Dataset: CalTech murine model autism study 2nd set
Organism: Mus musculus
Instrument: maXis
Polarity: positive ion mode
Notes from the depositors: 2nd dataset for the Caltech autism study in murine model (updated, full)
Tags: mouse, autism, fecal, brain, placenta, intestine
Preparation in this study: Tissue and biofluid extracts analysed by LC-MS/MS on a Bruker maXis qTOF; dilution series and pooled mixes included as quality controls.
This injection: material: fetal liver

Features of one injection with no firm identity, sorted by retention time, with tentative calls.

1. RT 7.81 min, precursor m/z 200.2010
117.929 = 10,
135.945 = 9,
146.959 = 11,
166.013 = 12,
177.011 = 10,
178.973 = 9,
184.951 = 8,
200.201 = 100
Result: Best ion formula, uncertain: C12H26NO+.

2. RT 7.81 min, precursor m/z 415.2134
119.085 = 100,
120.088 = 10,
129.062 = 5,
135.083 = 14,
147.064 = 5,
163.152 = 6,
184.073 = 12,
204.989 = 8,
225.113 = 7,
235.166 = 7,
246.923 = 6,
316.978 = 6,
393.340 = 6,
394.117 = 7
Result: C24H31O6+; most likely C24H30O6 as [M+H]+. No structure assigned.
Peak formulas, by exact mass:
119.085: C9H11+
147.064: C6H11O4+
184.073: C9H12O4+•
225.113: C12H17O4+

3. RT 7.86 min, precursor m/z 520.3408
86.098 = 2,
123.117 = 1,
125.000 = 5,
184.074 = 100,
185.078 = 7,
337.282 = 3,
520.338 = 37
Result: Likely the lipid LPC 18:2 (C26H50NO7P, [M+H]+).
Peak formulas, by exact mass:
125.000: C2H6O4P+
184.074: C5H15NO4P+
520.338: C26H51NO7P+ (precursor)
